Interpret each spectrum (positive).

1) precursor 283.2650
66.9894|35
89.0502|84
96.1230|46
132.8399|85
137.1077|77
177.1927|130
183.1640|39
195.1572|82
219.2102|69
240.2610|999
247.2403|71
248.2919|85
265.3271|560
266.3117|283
Tentative composition C18H35O2+. A better scan would help confirm this. Much of the strong signal is not assigned to this ion. tR 642 s.

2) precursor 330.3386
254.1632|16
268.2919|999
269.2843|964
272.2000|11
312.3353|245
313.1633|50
Ion formula C20H44NO2+; adduct and structure open. A better scan would help confirm this. Much of the strong signal is not assigned to this ion. tR 679 s.

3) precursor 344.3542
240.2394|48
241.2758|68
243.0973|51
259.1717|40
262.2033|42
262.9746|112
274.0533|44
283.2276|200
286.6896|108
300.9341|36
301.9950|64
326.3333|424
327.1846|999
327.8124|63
Tentative composition C21H46NO2+. Much of the strong signal is not assigned to this ion. tR 654 s.

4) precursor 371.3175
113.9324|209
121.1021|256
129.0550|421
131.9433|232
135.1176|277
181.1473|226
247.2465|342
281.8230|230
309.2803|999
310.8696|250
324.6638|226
Tentative composition C22H43O4+. tR 658 s.
Assigned peaks: 121.1021 C9H13+; 129.0550 C6H9O3+; 135.1176 C10H15+; 309.2803 C20H37O2+ (C2H6O2 lost)

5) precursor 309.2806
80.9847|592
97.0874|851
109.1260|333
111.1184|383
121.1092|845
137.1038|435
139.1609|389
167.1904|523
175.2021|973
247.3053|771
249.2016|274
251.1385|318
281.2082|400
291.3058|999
Ion formula C20H37O2+; adduct and structure open. A better scan would help confirm this. Much of the strong signal is not assigned to this ion. tR 657 s.

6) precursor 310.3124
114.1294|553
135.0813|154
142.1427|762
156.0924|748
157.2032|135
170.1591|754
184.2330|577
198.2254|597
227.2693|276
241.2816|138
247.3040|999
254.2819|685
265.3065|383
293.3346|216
Ion formula C20H40NO+; adduct and structure open. A better scan would help confirm this. Much of the strong signal is not assigned to this ion. tR 684 s.

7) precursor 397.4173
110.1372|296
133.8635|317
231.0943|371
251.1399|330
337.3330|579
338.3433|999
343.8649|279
Tentative composition C25H53N2O+. tR 690 s.

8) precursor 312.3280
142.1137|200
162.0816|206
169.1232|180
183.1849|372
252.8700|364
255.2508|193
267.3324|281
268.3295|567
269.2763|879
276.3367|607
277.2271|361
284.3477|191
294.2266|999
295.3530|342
Ion formula C20H42NO+; adduct and structure open. A better scan would help confirm this. Much of the strong signal is not assigned to this ion. tR 680 s.

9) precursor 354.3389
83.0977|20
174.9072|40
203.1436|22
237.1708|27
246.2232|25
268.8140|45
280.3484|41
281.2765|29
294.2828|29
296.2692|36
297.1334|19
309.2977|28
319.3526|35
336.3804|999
Tentative composition C22H44NO2+. A better scan would help confirm this. Much of the strong signal is not assigned to this ion. tR 692 s.

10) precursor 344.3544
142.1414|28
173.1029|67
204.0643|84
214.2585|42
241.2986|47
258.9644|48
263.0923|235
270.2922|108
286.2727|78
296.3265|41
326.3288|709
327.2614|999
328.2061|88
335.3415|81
Tentative composition C21H46NO2+. A better scan would help confirm this. Much of the strong signal is not assigned to this ion. tR 685 s.

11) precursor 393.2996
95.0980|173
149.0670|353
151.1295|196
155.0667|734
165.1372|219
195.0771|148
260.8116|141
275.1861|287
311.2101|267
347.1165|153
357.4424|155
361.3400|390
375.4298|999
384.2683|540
Tentative composition C22H42NaO4+. This ion alone may not settle the call. Much of the strong signal is not assigned to this ion. tR 667 s.

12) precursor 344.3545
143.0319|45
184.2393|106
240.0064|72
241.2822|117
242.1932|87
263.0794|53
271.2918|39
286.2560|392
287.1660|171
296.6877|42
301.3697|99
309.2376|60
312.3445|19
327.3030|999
Ion formula C21H46NO2+; adduct and structure open. A better scan would help confirm this. Much of the strong signal is not assigned to this ion. tR 674 s.

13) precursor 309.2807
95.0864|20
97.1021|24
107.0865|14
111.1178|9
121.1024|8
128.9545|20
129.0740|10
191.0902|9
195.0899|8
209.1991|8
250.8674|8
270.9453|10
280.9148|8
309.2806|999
C20H37O2+; most likely C20H36O2 as [M+H]+. No structure assigned. tR 677 s.

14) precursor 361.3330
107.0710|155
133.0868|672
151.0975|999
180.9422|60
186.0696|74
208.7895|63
Tentatively 2-[2-(2-pentadecoxyethoxy)ethoxy]ethanol, CCCCCCCCCCCCCCCOCCOCCOCCO or a related isomer (C21H44O4, [M+H]+). tR 651 s.
Chance of each structure for C21H44O4 [M+H]+: 2-[2-(2-pentadecoxyethoxy)ethoxy]ethanol, CCCCCCCCCCCCCCCOCCOCCOCCO: 31%; none of these: 69%
Assigned peaks: 107.0710 C4H11O3+; 151.0975 C6H15O4+

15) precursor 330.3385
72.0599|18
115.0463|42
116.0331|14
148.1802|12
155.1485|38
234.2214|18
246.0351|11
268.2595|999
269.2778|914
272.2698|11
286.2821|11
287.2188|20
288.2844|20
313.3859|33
Tentative composition C20H44NO2+. Much of the strong signal is not assigned to this ion. tR 689 s.

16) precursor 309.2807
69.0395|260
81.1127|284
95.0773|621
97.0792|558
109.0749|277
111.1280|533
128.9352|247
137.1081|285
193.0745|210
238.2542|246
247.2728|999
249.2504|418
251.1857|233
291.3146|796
Tentative composition C20H37O2+. A better scan would help confirm this. Much of the strong signal is not assigned to this ion. tR 677 s.

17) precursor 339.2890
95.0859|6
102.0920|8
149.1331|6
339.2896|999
C19H40NaO3+; most likely C19H40O3 as [M+Na]+. No structure assigned. This ion alone may not settle the call. tR 670 s.
Assigned peaks: 95.0859 C7H11+; 149.1331 C11H17+; 339.2896 precursor

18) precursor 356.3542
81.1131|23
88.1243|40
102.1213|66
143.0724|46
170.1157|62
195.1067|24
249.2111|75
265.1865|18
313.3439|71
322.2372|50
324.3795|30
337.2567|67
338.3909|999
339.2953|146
Ion formula C22H46NO2+; adduct and structure open. Much of the strong signal is not assigned to this ion. tR 681 s.

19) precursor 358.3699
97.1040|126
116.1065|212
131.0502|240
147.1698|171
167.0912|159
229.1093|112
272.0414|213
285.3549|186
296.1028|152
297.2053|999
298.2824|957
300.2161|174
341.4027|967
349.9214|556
Tentative composition C22H48NO2+. tR 676 s.

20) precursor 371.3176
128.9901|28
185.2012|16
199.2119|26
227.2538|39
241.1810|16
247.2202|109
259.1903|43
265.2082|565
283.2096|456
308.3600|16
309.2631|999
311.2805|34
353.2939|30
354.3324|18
Ion formula C22H43O4+; adduct and structure open. A better scan would help confirm this. Much of the strong signal is not assigned to this ion. tR 670 s.

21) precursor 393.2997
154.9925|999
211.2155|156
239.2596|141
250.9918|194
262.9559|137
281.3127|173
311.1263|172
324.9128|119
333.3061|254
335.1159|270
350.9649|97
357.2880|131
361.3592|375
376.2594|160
Tentative composition C22H42NaO4+. This ion alone may not settle the call. tR 654 s.

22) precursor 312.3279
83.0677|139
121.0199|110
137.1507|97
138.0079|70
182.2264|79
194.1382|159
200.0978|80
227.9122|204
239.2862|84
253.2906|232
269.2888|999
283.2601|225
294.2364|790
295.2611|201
Tentative composition C20H42NO+. A better scan would help confirm this. Much of the strong signal is not assigned to this ion. tR 655 s.

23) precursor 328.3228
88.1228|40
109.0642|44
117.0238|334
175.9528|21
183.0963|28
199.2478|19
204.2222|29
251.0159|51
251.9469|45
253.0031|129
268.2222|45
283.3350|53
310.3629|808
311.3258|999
Tentative composition C20H42NO2+. Much of the strong signal is not assigned to this ion. tR 662 s.

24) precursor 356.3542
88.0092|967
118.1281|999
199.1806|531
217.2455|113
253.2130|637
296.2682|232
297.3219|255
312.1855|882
Tentative composition C22H46NO2+. tR 651 s.

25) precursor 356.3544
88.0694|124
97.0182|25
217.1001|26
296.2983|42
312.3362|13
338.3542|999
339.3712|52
Tentative composition C22H46NO2+. Much of the strong signal is not assigned to this ion. tR 641 s.

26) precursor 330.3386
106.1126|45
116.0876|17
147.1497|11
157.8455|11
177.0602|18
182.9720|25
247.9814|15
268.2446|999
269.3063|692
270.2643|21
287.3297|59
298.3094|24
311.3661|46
Ion formula C20H44NO2+; adduct and structure open. A better scan would help confirm this. Much of the strong signal is not assigned to this ion. tR 649 s.

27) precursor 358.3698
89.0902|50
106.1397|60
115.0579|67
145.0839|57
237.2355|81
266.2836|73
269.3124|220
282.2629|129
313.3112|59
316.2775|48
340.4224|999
Tentative composition C22H48NO2+. tR 656 s.

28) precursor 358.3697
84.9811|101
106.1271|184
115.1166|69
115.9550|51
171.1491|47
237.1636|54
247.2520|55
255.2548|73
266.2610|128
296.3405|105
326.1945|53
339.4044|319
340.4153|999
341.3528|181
Tentative composition C22H48NO2+. tR 687 s.

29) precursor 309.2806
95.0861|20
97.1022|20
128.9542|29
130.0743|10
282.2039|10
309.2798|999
C20H37O2+; most likely C20H36O2 as [M+H]+. No structure assigned. tR 657 s.

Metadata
Species: Homo sapiens
MS platform: LTQ Orbitrap Velos
Material: cells
Time: 48 h
Treatment: viral protein M plasmid
Strain: HEK293T
Project: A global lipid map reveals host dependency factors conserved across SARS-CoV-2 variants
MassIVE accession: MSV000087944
